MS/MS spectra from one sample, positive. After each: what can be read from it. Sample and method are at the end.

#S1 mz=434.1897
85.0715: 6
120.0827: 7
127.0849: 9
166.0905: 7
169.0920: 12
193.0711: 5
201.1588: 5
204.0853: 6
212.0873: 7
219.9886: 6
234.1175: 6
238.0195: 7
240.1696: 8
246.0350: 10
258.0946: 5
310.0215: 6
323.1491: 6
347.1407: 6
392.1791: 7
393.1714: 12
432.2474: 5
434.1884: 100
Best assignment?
Best ion formula, uncertain: C25H28N3O2S+. A better scan would help confirm this. It comes off at 0.6 min.

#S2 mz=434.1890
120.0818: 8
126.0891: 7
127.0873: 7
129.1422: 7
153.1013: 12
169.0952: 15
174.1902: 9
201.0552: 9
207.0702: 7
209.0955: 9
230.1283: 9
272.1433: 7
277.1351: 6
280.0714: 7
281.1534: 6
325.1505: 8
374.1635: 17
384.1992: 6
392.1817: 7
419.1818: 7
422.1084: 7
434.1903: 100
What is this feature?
Best ion formula, uncertain: C25H28N3O2S+. A better scan would help confirm this. It comes off at 0.7 min.

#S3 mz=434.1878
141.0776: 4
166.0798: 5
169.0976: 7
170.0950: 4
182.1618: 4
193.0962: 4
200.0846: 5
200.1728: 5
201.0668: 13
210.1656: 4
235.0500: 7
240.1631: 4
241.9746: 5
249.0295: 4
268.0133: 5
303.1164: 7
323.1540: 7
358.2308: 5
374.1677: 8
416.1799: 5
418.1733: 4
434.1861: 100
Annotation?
Best ion formula, uncertain: C25H28N3O2S+. A better scan would help confirm this. It comes off at 0.7 min.

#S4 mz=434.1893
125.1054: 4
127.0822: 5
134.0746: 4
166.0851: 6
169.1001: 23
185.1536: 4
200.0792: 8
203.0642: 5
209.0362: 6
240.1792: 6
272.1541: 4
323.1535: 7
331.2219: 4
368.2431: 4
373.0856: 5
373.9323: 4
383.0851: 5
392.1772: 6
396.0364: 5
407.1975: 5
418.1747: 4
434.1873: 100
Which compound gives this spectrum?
Brexpiprazole, O=c1ccc2ccc(OCCCCN3CCN(c4cccc5sccc45)CC3)cc2[nH]1; C25H27N3O2S, [M+H]+. No standard was run. A better scan would help confirm this. (p = 0.91). It comes off at 0.7 min.
Chance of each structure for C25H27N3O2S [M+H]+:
Brexpiprazole, O=c1ccc2ccc(OCCCCN3CCN(c4cccc5sccc45)CC3)cc2[nH]1 (0.91)
none of these (0.09)
Peak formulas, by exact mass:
434.1873: C25H28N3O2S+ precursor
392.1772: C23H26N3OS+ loss of C2H2O
200.0792: C11H10N3O+
185.1536: C11H21O2+
169.1001: C13H13+
166.0851: C9H12NO2+
134.0746: C4H12N3S+
125.1054: C7H13N2+

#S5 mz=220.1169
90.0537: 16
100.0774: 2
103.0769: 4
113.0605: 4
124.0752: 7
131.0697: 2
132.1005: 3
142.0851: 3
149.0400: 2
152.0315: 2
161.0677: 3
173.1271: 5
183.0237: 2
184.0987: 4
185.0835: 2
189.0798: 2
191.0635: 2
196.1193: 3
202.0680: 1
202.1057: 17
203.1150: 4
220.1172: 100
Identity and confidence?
Tentatively pantothenic acid, CC(C)(CO)C(O)C(=O)NCCC(=O)O or a related isomer (C9H17NO5, [M+H]+). (p = 0.63). It comes off at 0.8 min.
Chance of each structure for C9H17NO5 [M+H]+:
pantothenic acid, CC(C)(CO)C(O)C(=O)NCCC(=O)O (0.43)
none of these (0.57)
Peak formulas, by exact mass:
220.1172: C9H18NO5+ precursor
202.1057: C9H16NO4+ loss of H2O
142.0851: C7H12NO2+ loss of C2H6O3
132.1005: C6H14NO2+ loss of C3H4O3
131.0697: C6H11O3+ loss of C3H7NO2
124.0752: C7H10NO+ loss of C2H8O4
90.0537: C3H8NO2+

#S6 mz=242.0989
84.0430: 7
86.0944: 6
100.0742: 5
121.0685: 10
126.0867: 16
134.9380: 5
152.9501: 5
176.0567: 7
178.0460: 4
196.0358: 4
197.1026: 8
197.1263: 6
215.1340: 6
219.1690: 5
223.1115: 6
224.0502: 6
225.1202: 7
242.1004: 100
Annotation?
The ion is C9H17NNaO5+. A better scan would help confirm this. It comes off at 0.8 min.

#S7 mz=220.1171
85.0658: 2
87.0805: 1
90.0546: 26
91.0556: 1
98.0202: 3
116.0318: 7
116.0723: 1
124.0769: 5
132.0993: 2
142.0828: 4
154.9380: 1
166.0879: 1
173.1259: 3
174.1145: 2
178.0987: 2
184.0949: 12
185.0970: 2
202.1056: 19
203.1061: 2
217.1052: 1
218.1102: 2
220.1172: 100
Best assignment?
Likely pantothenic acid, CC(C)(CO)C(O)C(=O)NCCC(=O)O (C9H17NO5, [M+H]+). Likely class: Organooxygen compounds. A better scan would help confirm this. (p = 0.86). It comes off at 0.8 min.
Chance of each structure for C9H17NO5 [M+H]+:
pantothenic acid, CC(C)(CO)C(O)C(=O)NCCC(=O)O (0.86)
none of these (0.14)
Peak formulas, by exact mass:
220.1172: C9H18NO5+ precursor
202.1056: C9H16NO4+ loss of H2O
184.0949: C9H14NO3+ loss of 2 H2O
90.0546: C3H8NO2+
87.0805: C5H11O+

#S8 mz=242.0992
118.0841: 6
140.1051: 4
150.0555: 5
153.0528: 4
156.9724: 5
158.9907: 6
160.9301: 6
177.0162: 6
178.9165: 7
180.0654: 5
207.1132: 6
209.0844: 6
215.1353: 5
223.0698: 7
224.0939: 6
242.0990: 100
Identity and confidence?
The ion is C9H17NNaO5+. A better scan would help confirm this. It comes off at 0.8 min.

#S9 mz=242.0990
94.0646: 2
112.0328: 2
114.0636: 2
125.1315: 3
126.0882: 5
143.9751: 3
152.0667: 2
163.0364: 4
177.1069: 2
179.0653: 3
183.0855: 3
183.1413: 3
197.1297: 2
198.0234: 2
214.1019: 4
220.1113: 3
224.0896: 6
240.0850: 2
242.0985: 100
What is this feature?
C9H17NNaO5+; most likely C9H17NO5 as [M+Na]+. No structure assigned. It comes off at 0.9 min.

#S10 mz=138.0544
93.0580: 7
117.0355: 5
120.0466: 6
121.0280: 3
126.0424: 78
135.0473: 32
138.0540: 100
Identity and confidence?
The ion is C7H8NO2+. A better scan would help confirm this. Much of the strong signal is not assigned to this ion. It comes off at 0.9 min.

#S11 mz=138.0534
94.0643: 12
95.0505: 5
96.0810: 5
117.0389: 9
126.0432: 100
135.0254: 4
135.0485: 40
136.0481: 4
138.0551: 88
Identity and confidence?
Best ion formula, uncertain: C7H8NO2+. Much of the strong signal is not assigned to this ion. It comes off at 0.9 min.

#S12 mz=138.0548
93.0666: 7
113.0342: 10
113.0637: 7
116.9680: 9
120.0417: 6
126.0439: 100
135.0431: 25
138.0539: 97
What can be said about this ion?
The ion is C7H8NO2+. A better scan would help confirm this. Much of the strong signal is not assigned to this ion. It comes off at 0.9 min.

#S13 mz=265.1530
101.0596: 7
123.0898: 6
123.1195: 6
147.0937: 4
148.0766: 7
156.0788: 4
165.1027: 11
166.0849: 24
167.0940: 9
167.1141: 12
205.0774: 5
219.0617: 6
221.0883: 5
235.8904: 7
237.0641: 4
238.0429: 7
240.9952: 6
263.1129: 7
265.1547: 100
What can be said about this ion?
Best ion formula, uncertain: C14H21N2O3+. A better scan would help confirm this. It comes off at 1.3 min.

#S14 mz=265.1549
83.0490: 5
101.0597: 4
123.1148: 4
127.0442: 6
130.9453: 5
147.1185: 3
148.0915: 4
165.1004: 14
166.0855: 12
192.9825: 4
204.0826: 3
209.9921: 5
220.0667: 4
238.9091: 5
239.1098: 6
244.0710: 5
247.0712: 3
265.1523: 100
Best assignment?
Best ion formula, uncertain: C14H21N2O3+. A better scan would help confirm this. It comes off at 1.3 min.

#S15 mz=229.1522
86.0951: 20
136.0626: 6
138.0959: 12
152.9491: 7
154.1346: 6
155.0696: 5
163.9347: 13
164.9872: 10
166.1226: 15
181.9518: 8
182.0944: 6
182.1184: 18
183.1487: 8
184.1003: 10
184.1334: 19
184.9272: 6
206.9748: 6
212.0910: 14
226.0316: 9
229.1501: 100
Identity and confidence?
Small ions: 86.0951 C5H12N+. It comes off at 1.4 min.

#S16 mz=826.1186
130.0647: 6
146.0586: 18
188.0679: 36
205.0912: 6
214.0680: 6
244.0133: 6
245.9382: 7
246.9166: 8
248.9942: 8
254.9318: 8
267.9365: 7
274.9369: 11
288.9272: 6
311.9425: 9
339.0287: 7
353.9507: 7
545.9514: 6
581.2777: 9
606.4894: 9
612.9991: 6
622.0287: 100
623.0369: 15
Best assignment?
Neutral losses: C8H13NO5 to 623.0369. Small ions: 130.0647 C9H8N+. It comes off at 1.4 min.

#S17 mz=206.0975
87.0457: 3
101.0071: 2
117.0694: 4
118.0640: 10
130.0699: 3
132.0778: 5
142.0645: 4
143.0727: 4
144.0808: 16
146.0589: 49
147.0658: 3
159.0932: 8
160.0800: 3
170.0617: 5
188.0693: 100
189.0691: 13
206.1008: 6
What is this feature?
Neutral losses: NH3 to 189.0691. Small ions: 118.0640 C8H8N+. It comes off at 1.4 min.

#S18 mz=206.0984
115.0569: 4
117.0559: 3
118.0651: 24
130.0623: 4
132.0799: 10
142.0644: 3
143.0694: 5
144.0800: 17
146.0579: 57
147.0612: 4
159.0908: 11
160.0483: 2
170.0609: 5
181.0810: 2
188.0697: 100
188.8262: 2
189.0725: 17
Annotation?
Small ions: 144.0800 C10H10N+, 132.0799 C9H10N+, 118.0651 C8H8N+. It comes off at 1.4 min.

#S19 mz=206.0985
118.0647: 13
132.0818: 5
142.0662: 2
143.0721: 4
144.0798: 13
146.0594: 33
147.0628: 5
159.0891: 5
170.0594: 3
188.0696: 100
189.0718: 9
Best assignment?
Small ions: 144.0798 C10H10N+, 118.0647 C8H8N+. It comes off at 1.5 min.

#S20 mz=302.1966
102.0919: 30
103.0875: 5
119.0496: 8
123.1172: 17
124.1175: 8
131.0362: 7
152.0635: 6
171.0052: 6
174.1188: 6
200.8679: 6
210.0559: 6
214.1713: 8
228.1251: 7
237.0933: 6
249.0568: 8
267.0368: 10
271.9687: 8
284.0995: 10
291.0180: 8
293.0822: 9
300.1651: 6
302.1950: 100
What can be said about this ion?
Best ion formula, uncertain: C15H28NO5+. A better scan would help confirm this. It comes off at 1.5 min.

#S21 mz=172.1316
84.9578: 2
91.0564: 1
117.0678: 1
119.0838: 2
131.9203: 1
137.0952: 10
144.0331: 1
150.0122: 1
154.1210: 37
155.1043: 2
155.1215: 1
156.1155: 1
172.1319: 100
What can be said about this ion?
[M+H]+ of C9H17NO2; best candidate, uncertain: gabapentin, NCC1(CC(=O)O)CCCCC1. A better scan would help confirm this. (p = 0.68). It comes off at 1.5 min.
Chance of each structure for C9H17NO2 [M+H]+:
gabapentin, NCC1(CC(=O)O)CCCCC1 (0.68)
none of these (0.32)
Peak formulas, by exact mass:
172.1319: C9H18NO2+ precursor
154.1210: C9H16NO+ loss of H2O
137.0952: C9H13O+ loss of H2O + NH3
119.0838: C9H11+ loss of 2 H2O + NH3

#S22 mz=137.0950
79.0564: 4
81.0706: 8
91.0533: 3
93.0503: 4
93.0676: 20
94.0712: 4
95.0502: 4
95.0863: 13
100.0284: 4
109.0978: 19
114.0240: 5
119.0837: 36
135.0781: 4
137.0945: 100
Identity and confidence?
The ion is C9H13O+. A better scan would help confirm this. It comes off at 1.6 min.

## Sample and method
Organism or sample type: Homo sapiens
Instrument: maXis
Study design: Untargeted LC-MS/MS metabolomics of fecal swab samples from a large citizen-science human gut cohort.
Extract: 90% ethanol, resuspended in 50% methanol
Clinical group: unhealthy (not otherwise specified)
Material: feces
Title: AmericanGut3K dataset
